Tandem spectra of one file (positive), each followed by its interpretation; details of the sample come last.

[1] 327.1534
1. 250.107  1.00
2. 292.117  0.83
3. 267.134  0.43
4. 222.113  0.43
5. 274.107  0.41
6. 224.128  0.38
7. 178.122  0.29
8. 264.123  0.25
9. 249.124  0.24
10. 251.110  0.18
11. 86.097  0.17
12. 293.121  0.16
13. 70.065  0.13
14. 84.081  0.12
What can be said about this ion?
Tentative composition C15H23N2O6+. Estimated probability 0.52. RT 2.4 min.
Annotated peaks: 70.065 = C4H8N+ | 84.081 = C5H10N+ | 86.097 = C5H12N+ | 178.122 = C11H16NO+ loss of C4H7NO5 | 222.113 = C12H16NO3+ loss of C3H7NO3 | 224.128 = C12H18NO3+ loss of C3H5NO3 | 249.124 = C13H17N2O3+ loss of C2H6O3 | 250.107 = C13H16NO4+ loss of C2H7NO2 | 264.123 = C14H18NO4+ loss of CH5NO2 | 267.134 = C13H19N2O4+ loss of C2H4O2 | 274.107 = C15H16NO4+ loss of 2 H2O + NH3 | 292.117 = C15H18NO5+ loss of H2O + NH3

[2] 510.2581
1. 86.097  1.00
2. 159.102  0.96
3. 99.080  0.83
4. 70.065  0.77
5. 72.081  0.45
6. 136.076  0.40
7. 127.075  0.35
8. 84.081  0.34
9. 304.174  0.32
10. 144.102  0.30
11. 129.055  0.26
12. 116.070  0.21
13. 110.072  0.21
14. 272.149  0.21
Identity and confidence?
Low-mass fragments fit 116.070 C5H10NO2+, 86.097 C5H12N+, 84.081 C5H10N+, 72.081 C4H10N+, 70.065 C4H8N+. Possible markers: 86.097 (leucine or isoleucine immonium), 84.081 (lysine or pipecolate immonium), 70.065 (proline immonium). RT 2.0 min.

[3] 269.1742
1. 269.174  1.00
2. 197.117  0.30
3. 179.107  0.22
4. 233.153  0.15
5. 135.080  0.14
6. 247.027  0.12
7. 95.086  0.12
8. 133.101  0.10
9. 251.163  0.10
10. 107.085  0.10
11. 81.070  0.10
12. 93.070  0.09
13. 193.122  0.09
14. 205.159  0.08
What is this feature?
Neutral losses: H2O to 251.163, 2 H2O to 233.153, CH2O2 + H2O to 205.159. Low-mass fragments fit 107.085 C8H11+, 95.086 C7H11+, 93.070 C7H9+, 81.070 C6H9+. RT 2.3 min.

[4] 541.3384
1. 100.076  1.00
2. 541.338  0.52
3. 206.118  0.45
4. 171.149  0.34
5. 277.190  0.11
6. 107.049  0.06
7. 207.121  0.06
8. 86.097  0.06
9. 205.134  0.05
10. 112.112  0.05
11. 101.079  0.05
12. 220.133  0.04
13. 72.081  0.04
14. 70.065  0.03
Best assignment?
Tentative composition C30H45N4O5+. Likely class: Phenols. Estimated probability 0.84. RT 2.4 min.
Annotated peaks: 86.097 = C5H12N+ | 100.076 = C5H10NO+ | 107.049 = C7H7O+ | 112.112 = C7H14N+ | 171.149 = C9H19N2O+ | 205.134 = C12H17N2O+ | 206.118 = C12H16NO2+ | 220.133 = C13H18NO2+ | 277.190 = C16H25N2O2+ | 541.338 = C30H45N4O5+ precursor

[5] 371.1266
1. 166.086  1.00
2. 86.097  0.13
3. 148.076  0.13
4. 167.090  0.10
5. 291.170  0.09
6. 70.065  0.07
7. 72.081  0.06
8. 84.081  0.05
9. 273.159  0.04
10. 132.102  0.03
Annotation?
Low-mass fragments fit 86.097 C5H12N+, 72.081 C4H10N+, 70.065 C4H8N+. Candidate ion formulas, none certain: C16H23N2O6S+, score 0.19. RT 2.6 min.

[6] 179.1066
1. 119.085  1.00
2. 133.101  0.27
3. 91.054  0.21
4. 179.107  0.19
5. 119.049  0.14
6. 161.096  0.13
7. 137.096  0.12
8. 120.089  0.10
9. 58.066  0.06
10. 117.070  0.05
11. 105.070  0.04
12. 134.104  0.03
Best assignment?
C11H15O2+; most likely C11H14O2 as [M+H]+. No structure assigned. Estimated probability 0.78. RT 2.3 min.
Annotated peaks: 91.054 = C7H7+ loss of C4H8O2 | 105.070 = C8H9+ loss of C3H6O2 | 117.070 = C9H9+ loss of C2H6O2 | 119.049 = C8H7O+ loss of C3H8O | 119.085 = C9H11+ loss of C2H4O2 | 137.096 = C9H13O+ loss of C2H2O | 161.096 = C11H13O+ loss of H2O | 179.107 = C11H15O2+ precursor

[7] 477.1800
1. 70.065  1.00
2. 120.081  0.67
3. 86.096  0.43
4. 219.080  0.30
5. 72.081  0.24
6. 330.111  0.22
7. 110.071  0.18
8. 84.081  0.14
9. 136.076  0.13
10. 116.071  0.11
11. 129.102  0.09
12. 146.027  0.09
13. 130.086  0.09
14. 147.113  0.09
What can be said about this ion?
Low-mass fragments fit 120.081 C8H10N+, 116.071 C5H10NO2+, 86.096 C5H12N+, 84.081 C5H10N+, 72.081 C4H10N+, 70.065 C4H8N+. Possible markers: 120.081 (phenylalanine immonium), 86.096 (leucine or isoleucine immonium), 70.065 (proline immonium). RT 2.5 min.

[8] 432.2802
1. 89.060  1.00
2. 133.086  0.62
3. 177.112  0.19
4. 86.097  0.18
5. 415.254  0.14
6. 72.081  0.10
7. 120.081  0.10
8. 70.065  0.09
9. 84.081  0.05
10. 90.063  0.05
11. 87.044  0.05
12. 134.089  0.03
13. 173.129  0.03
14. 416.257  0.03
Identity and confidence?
Likely Nonaethylene glycol, OCCOCCOCCOCCOCCOCCOCCOCCOCCO (C18H38O10, [M+NH4]+). Likely class: Organooxygen compounds. Estimated probability 0.83. RT 2.1 min.
Annotated peaks: 87.044 = C4H7O2+ | 89.060 = C4H9O2+ | 177.112 = C8H17O4+ | 415.254 = C18H39O10+ loss of NH3
Candidates for C18H38O10 [M+NH4]+, with the chance of each: 0.83 Nonaethylene glycol, OCCOCCOCCOCCOCCOCCOCCOCCOCCO | 0.17 something else

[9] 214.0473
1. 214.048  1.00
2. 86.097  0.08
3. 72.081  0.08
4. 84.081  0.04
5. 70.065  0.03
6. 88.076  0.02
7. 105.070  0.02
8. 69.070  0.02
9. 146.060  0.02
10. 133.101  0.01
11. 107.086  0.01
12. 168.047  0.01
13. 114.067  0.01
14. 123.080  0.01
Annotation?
Tentative composition C10H9NNaO3+. RT 2.0 min.

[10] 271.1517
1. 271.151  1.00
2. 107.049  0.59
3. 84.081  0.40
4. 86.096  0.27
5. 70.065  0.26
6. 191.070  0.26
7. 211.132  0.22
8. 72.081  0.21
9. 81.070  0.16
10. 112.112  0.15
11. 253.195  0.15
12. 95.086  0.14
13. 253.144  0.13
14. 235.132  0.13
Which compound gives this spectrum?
Tentative composition C17H20NO2+. What was isolated is the M+1 isotope of that ion. Estimated probability 0.57. RT 2.3 min.

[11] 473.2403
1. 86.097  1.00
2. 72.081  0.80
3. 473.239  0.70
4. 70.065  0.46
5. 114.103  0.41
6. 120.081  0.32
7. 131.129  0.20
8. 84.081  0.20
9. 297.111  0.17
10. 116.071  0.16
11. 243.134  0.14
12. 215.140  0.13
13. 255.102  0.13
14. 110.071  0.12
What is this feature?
C24H33N4O6+; most likely C24H32N4O6 as [M+H]+. No structure assigned. A better scan would help confirm this. Estimated probability 0.87. RT 2.6 min.
Annotated peaks: 70.065 = C4H8N+ | 72.081 = C4H10N+ | 84.081 = C5H10N+ | 86.097 = C5H12N+ | 110.071 = C5H8N3+ | 114.103 = C5H12N3+ | 116.071 = C5H10NO2+ | 120.081 = C8H10N+ | 131.129 = C5H15N4+ | 215.140 = C10H19N2O3+ | 243.134 = C11H19N2O4+ | 255.102 = C16H15O3+ | 473.239 = C24H33N4O6+ precursor

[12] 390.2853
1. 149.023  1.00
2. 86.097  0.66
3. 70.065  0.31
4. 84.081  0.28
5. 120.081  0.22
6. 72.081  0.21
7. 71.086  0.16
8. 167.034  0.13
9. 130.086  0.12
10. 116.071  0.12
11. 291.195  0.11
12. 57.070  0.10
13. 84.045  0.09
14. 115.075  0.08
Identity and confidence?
Tentative composition C20H40NO6+. A better scan would help confirm this. Estimated probability 0.75. RT 2.5 min.
Annotated peaks: 57.070 = C4H9+ | 71.086 = C5H11+ | 115.075 = C6H11O2+ | 149.023 = C8H5O3+ | 167.034 = C8H7O4+ | 291.195 = C18H27O3+ loss of C2H13NO3

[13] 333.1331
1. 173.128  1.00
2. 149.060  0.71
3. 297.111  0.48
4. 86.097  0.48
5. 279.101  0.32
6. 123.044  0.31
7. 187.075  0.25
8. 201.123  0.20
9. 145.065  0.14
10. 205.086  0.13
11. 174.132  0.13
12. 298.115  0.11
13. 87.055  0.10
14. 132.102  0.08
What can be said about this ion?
Neutral losses: 2 H2O to 297.111, 3 H2O to 279.101, C6H10O4 to 187.075. Low-mass fragments fit 87.055 C3H7N2O+, 86.097 C5H12N+. Possible markers: 86.097 (leucine or isoleucine immonium). RT 2.2 min.

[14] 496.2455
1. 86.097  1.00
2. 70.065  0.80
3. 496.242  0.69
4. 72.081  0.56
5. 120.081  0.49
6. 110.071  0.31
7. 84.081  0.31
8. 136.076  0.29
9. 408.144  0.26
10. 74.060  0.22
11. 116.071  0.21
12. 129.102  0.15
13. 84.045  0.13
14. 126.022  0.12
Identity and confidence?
Tentative composition C27H34N3O6+. Estimated probability 0.57. RT 2.4 min.
Annotated peaks: 70.065 = C4H8N+ | 72.081 = C4H10N+ | 74.060 = C3H8NO+ | 84.045 = C4H6NO+ | 84.081 = C5H10N+ | 86.097 = C5H12N+ | 110.071 = C5H8N3+ | 116.071 = C5H10NO2+ | 120.081 = C8H10N+ | 129.102 = C6H13N2O+ | 136.076 = C8H10NO+ | 408.144 = C23H22NO6+ loss of C4H12N2 | 496.242 = C27H34N3O6+ precursor
Candidates for C27H33N3O6 [M+H]+, with the chance of each: 0.09 COc1c2ccc(c1OC)Oc1cc(ccc1O)C=CC(=O)NCCCNCCCCNC(=O)C=C2 | 0.05 COc1cc2cc(OC)c1C=CC(=O)NCCCCNCCCNC(=O)C=Cc1ccc(O)c(c1)O2 | 0.04 COc1cc2ccc1Oc1cc(cc(OC)c1O)C=CC(=O)NCCCCNCCCNC(=O)C=C2 (in silico) | 0.82 something else

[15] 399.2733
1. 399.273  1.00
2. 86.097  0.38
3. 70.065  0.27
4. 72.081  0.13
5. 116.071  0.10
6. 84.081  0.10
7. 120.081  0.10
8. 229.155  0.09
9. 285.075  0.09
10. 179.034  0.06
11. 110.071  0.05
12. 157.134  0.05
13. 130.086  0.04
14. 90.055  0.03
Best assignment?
Low-mass fragments fit 157.134 C8H17N2O+, 120.081 C8H10N+, 116.071 C5H10NO2+, 90.055 C3H8NO2+, 86.097 C5H12N+, 84.081 C5H10N+, 72.081 C4H10N+, 70.065 C4H8N+. Possible markers: 120.081 (phenylalanine immonium), 86.097 (leucine or isoleucine immonium), 84.081 (lysine or pipecolate immonium). RT 2.5 min.

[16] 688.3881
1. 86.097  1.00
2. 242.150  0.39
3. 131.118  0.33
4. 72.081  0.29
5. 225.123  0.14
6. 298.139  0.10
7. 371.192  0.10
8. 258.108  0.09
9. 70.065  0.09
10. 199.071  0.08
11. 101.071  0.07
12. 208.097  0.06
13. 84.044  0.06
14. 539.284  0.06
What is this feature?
C30H54N7O11+; most likely C30H53N7O11 as [M+H]+. No structure assigned. Likely class: Carboxylic acids and derivatives. Estimated probability 0.76. RT 2.3 min.
Annotated peaks: 70.065 = C4H8N+ | 72.081 = C4H10N+ | 84.044 = C4H6NO+ | 86.097 = C5H12N+ | 101.071 = C4H9N2O+ | 131.118 = C6H15N2O+ | 208.097 = C11H14NO3+ | 225.123 = C11H17N2O3+ | 242.150 = C11H20N3O3+

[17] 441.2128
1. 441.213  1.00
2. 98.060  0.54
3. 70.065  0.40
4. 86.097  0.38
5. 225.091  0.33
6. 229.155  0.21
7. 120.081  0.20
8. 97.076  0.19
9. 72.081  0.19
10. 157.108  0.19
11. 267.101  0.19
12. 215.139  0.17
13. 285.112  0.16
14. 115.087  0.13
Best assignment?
C23H29N4O5+; most likely C23H28N4O5 as [M+H]+. No structure assigned. Estimated probability 0.75. RT 2.5 min.
Annotated peaks: 70.065 = C4H8N+ | 72.081 = C4H10N+ | 86.097 = C5H12N+ | 97.076 = C5H9N2+ | 98.060 = C5H8NO+ | 115.087 = C5H11N2O+ | 120.081 = C8H10N+ | 157.108 = C6H13N4O+ | 215.139 = C10H19N2O3+ | 225.091 = C15H13O2+ | 229.155 = C11H21N2O3+ | 267.101 = C17H15O3+ loss of C6H14N4O2 | 285.112 = C17H17O4+ loss of C6H12N4O | 441.213 = C23H29N4O5+ precursor
Candidates for C23H28N4O5 [M+H]+, with the chance of each: 0.13 N=C(N)NCCCCNC(=O)C1c2cc(CCC(=O)O)ccc2OC1c1ccc(O)cc1 (in silico) | 0.03 N=C(N)NCCCCNC(=O)C1C(c2ccc(O)cc2)C(C(=O)O)C1c1ccc(O)cc1 (in silico) | 0.84 something else

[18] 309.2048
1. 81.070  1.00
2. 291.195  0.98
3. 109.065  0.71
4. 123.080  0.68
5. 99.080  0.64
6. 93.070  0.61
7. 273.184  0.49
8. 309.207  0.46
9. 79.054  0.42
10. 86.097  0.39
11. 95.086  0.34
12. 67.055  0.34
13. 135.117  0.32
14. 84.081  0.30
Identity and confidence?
Neutral losses: H2O to 291.195, 2 H2O to 273.184. Low-mass fragments fit 135.117 C10H15+, 95.086 C7H11+, 93.070 C7H9+, 86.097 C5H12N+, 84.081 C5H10N+, 81.070 C6H9+, 79.054 C6H7+, 67.055 C5H7+. Possible markers: 86.097 (leucine or isoleucine immonium), 84.081 (lysine or pipecolate immonium). RT 2.6 min.

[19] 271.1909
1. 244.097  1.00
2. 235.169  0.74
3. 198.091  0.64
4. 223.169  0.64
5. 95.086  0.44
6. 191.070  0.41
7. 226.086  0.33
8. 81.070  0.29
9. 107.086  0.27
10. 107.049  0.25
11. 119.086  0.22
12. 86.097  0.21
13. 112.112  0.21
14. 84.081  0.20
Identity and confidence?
Neutral losses: 2 H2O to 235.169. Low-mass fragments fit 112.112 C7H14N+, 107.086 C8H11+, 95.086 C7H11+, 86.097 C5H12N+, 84.081 C5H10N+, 81.070 C6H9+. Possible markers: 86.097 (leucine or isoleucine immonium), 84.081 (lysine or pipecolate immonium). RT 2.2 min.

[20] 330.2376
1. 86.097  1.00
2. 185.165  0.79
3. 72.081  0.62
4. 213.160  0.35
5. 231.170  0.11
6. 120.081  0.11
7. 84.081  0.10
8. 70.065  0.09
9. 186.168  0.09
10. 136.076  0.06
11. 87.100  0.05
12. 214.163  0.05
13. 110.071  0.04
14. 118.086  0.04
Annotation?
C16H32N3O4+; most likely C16H31N3O4 as [M+H]+. No structure assigned. Estimated probability 1.00. RT 2.0 min.
Annotated peaks: 70.065 = C4H8N+ | 72.081 = C4H10N+ | 84.081 = C5H10N+ | 86.097 = C5H12N+ | 110.071 = C5H8N3+ | 120.081 = C8H10N+ | 136.076 = C8H10NO+ loss of C8H22N2O3 | 185.165 = C10H21N2O+ loss of C6H11NO3 | 213.160 = C11H21N2O2+ loss of C5H11NO2 | 231.170 = C11H23N2O3+ loss of C5H9NO
Candidates for C16H31N3O4 [M+H]+, with the chance of each: 0.11 Leu-Val-Val, CC(C)CC(N)C(=O)NC(C(=O)NC(C(=O)O)C(C)C)C(C)C | 0.05 Ile-Val-Val, CCC(C)C(N)C(=O)NC(C(=O)NC(C(=O)O)C(C)C)C(C)C | 0.05 Val-Ile-Val, CCC(C)C(NC(=O)C(N)C(C)C)C(=O)NC(C(=O)O)C(C)C | 0.03 Val-Leu-Val, CC(C)CC(NC(=O)C(N)C(C)C)C(=O)NC(C(=O)O)C(C)C | 0.76 something else

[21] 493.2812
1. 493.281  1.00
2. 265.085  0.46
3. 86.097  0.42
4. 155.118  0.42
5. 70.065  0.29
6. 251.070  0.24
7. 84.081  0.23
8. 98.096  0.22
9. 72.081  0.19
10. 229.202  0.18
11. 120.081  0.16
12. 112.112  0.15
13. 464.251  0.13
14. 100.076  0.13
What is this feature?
Tentative composition C28H37N4O4+. Estimated probability 0.50. RT 2.1 min.
Annotated peaks: 70.065 = C4H8N+ | 72.081 = C4H10N+ | 84.081 = C5H10N+ | 86.097 = C5H12N+ | 98.096 = C6H12N+ | 100.076 = C5H10NO+ | 112.112 = C7H14N+ | 120.081 = C8H10N+ | 155.118 = C8H15N2O+ | 229.202 = C11H25N4O+ | 251.070 = C16H11O3+ | 265.085 = C17H13O3+ | 464.251 = C27H34N3O4+ loss of CH3N | 493.281 = C28H37N4O4+ precursor
Candidates for C28H36N4O4 [M+H]+, with the chance of each: 0.21 O=C1C2c3cc(ccc3OC2c2ccc(O)cc2)C2CC(O)=NCCCN1CCCCNCCCN2 | 0.79 something else

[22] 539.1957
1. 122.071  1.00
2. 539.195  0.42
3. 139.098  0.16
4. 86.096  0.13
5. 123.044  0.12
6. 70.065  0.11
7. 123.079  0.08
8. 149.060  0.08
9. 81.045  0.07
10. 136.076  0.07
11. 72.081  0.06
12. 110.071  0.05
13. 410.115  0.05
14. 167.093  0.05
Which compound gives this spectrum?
Low-mass fragments fit 86.096 C5H12N+, 81.045 C4H5N2+, 72.081 C4H10N+, 70.065 C4H8N+. Candidate ion formulas, none certain: C33H28N2NaO4+, score 0.30. RT 2.4 min.

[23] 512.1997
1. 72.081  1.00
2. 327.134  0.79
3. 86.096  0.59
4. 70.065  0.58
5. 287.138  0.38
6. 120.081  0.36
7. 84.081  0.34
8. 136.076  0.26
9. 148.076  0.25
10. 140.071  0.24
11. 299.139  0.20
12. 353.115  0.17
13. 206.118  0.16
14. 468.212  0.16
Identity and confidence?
Tentative composition C26H30N3O8+. A better scan would help confirm this. Estimated probability 0.72. RT 2.4 min.
Annotated peaks: 70.065 = C4H8N+ | 72.081 = C4H10N+ | 84.081 = C5H10N+ | 86.096 = C5H12N+ | 120.081 = C8H10N+ | 136.076 = C8H10NO+ | 140.071 = C7H10NO2+ | 148.076 = C9H10NO+ | 206.118 = C12H16NO2+ | 287.138 = C16H19N2O3+ | 299.139 = C17H19N2O3+ | 327.134 = C18H19N2O4+ loss of C8H11NO4 | 353.115 = C19H17N2O5+ loss of C7H13NO3 | 468.212 = C25H30N3O6+ loss of CO2

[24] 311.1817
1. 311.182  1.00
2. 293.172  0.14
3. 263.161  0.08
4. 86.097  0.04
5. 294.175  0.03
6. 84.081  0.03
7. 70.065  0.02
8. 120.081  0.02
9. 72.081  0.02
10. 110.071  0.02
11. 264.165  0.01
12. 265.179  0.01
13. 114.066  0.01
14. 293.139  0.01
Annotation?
Neutral losses: H2O to 293.172. Low-mass fragments fit 86.097 C5H12N+, 84.081 C5H10N+, 72.081 C4H10N+, 70.065 C4H8N+. Possible markers: 86.097 (leucine or isoleucine immonium), 84.081 (lysine or pipecolate immonium), 70.065 (proline immonium). Candidate ion formulas, none certain: C12H27N2O7+, score 0.31. RT 2.2 min.

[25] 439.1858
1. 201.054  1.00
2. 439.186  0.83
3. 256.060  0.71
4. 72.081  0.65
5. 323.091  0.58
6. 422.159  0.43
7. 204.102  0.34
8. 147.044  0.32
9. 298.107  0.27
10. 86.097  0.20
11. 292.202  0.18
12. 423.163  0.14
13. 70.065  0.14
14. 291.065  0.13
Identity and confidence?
C24H27N2O6+; most likely C24H26N2O6 as [M+H]+. No structure assigned. Estimated probability 0.85. RT 2.5 min.
Annotated peaks: 70.065 = C4H8N+ | 72.081 = C4H10N+ | 86.097 = C5H12N+ | 147.044 = C9H7O2+ | 201.054 = C12H9O3+ | 204.102 = C12H14NO2+ | 256.060 = C14H10NO4+ loss of C10H17NO2 | 291.065 = C18H11O4+ loss of C6H16N2O2 | 298.107 = C17H16NO4+ loss of C7H11NO2 | 323.091 = C19H15O5+ loss of C5H12N2O | 422.159 = C24H24NO6+ loss of NH3 | 439.186 = C24H27N2O6+ precursor

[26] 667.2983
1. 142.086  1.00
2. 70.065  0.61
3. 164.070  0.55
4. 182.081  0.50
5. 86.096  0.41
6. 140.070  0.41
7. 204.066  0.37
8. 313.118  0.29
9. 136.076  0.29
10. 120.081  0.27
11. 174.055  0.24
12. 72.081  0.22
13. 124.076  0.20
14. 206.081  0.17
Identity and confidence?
Tentative composition C34H43N4O10+. Estimated probability 0.59. RT 2.3 min.
Annotated peaks: 70.065 = C4H8N+ | 72.081 = C4H10N+ | 86.096 = C5H12N+ | 120.081 = C8H10N+ | 124.076 = C7H10NO+ | 136.076 = C8H10NO+ | 140.070 = C7H10NO2+ | 142.086 = C7H12NO2+ | 164.070 = C9H10NO2+ | 174.055 = C10H8NO2+ | 182.081 = C9H12NO3+ | 204.066 = C11H10NO3+ | 206.081 = C11H12NO3+ | 313.118 = C17H17N2O4+

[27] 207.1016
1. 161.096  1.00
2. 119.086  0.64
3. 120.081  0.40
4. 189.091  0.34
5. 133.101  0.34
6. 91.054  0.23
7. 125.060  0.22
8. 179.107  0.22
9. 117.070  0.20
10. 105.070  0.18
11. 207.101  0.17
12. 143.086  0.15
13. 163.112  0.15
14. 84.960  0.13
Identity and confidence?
Neutral losses: H2O to 189.091, CO to 179.107, CH2O2 to 161.096, CH2O2 + H2O to 143.086. Low-mass fragments fit 143.086 C11H11+, 119.086 C9H11+, 117.070 C9H9+, 105.070 C8H9+, 91.054 C7H7+. Possible markers: 91.054 (benzyl or tropylium). RT 2.3 min.

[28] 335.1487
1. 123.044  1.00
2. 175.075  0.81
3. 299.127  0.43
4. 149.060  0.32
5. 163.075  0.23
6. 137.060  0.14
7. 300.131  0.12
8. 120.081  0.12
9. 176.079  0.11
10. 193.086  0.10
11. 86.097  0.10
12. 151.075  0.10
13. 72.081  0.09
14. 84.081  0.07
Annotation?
Neutral losses: 2 H2O to 299.127. Low-mass fragments fit 120.081 C8H10N+, 86.097 C5H12N+, 84.081 C5H10N+, 72.081 C4H10N+. RT 2.0 min.

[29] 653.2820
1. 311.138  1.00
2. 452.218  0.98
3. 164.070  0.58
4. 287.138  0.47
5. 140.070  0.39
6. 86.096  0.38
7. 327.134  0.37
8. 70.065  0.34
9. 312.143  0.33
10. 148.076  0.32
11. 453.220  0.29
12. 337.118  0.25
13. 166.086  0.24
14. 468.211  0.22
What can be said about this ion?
Tentative composition C33H41N4O10+. Estimated probability 0.54. RT 2.4 min.
Annotated peaks: 70.065 = C4H8N+ | 86.096 = C5H12N+ | 140.070 = C7H10NO2+ | 148.076 = C9H10NO+ | 164.070 = C9H10NO2+ | 166.086 = C9H12NO2+ | 287.138 = C16H19N2O3+ | 311.138 = C18H19N2O3+ | 327.134 = C18H19N2O4+ | 337.118 = C19H17N2O4+ | 452.218 = C25H30N3O5+ | 468.211 = C25H30N3O6+ loss of C8H11NO4

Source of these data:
Organism or sample type: Mus musculus
Acquired on: Q Exactive
Study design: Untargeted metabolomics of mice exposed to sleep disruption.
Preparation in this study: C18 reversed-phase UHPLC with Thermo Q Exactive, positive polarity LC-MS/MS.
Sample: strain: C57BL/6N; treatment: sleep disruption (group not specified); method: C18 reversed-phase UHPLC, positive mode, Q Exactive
Data set: ONR MouseStudy
